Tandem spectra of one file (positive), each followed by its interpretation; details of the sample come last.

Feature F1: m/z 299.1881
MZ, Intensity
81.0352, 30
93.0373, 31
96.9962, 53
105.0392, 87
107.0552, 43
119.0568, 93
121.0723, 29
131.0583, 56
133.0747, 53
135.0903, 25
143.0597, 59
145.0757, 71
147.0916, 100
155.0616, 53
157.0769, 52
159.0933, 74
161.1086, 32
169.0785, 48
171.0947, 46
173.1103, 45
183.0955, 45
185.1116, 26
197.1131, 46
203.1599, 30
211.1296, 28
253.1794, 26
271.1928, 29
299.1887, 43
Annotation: Precursor loses CO to 271.1928. Low-mass fragments fit 145.0757 C9H9N2+. Formula: undetermined. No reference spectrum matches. It comes off at 4.6 min.

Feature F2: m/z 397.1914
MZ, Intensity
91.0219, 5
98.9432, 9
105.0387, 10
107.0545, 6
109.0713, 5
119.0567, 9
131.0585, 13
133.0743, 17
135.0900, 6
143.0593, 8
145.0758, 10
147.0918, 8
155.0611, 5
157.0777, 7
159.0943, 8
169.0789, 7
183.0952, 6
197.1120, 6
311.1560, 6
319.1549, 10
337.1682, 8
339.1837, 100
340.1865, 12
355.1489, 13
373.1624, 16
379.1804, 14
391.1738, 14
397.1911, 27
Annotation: Precursor loses H2O to 379.1804. Low-mass fragments fit 145.0758 C9H9N2+. Formula: undetermined. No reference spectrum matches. It comes off at 4.6 min.

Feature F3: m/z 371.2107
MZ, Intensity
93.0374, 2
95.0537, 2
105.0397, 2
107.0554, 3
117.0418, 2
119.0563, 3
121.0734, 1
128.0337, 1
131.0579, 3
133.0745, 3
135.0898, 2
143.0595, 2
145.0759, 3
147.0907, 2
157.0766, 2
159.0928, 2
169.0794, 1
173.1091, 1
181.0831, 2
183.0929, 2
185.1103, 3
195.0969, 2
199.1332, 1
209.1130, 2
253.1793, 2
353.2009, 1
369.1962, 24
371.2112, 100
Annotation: Low-mass fragments fit 157.0766 C10H9N2+, 145.0759 C9H9N2+, 128.0337 C5H6NO3+. Formula: undetermined. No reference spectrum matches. It comes off at 4.6 min.

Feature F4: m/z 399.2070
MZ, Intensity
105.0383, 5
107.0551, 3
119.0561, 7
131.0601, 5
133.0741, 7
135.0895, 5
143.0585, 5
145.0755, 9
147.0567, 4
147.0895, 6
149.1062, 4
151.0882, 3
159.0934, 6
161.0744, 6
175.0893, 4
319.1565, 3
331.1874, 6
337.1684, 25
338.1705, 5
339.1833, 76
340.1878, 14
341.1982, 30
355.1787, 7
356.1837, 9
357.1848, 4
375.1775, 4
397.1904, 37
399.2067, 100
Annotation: Low-mass fragments fit 145.0755 C9H9N2+, 131.0601 C8H7N2+. Formula: undetermined. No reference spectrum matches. It comes off at 4.7 min.

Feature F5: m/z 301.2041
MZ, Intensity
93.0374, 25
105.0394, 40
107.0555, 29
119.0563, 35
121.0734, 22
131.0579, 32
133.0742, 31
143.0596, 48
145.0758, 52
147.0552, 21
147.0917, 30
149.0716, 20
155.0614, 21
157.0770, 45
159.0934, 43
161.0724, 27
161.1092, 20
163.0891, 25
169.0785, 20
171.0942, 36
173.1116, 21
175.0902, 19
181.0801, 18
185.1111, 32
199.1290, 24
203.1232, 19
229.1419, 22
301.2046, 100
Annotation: Low-mass fragments fit 145.0758 C9H9N2+. Formula: undetermined. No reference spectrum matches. It comes off at 4.8 min.

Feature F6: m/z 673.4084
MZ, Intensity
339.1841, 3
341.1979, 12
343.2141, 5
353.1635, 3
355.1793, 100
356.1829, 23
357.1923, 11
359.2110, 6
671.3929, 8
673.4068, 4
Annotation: Ion formula probably C40H58NaO7+. This ion alone may not settle the call. Much of the strong signal is not assigned to this ion. It comes off at 4.8 min.

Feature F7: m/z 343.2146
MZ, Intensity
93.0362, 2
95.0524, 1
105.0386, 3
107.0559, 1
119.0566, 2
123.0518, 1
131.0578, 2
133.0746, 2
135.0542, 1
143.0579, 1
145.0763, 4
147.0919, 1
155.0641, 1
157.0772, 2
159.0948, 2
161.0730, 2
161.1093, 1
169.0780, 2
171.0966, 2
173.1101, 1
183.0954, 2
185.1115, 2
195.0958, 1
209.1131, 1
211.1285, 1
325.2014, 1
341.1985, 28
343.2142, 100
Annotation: Low-mass fragments fit 145.0763 C9H9N2+. Ranked ion formulas (unconfirmed): C17H32N2O3P+ 0.11. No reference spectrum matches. It comes off at 4.9 min.

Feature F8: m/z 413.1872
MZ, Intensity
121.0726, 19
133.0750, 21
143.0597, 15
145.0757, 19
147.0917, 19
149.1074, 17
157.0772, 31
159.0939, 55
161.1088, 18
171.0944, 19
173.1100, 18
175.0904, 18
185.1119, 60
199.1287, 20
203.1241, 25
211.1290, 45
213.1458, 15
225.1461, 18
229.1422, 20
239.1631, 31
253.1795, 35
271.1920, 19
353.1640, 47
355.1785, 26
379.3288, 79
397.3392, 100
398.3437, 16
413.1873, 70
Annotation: Low-mass fragments fit 149.1074 C9H13N2+, 145.0757 C9H9N2+. Formula: undetermined. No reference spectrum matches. It comes off at 4.9 min.

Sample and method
Source: Sarcophyton glaucum
Mass spectrometer: maXis
Run details: genotype: clade F; material: soft coral tissue, dried; method: C18 reverse phase, ESI positive, maXis; extract: dichloromethane-methanol (1:1); latitude and longitude as deposited: 7.27 N, 134.53 E
Dataset: Sarcophyton coral samples from Palau
Repository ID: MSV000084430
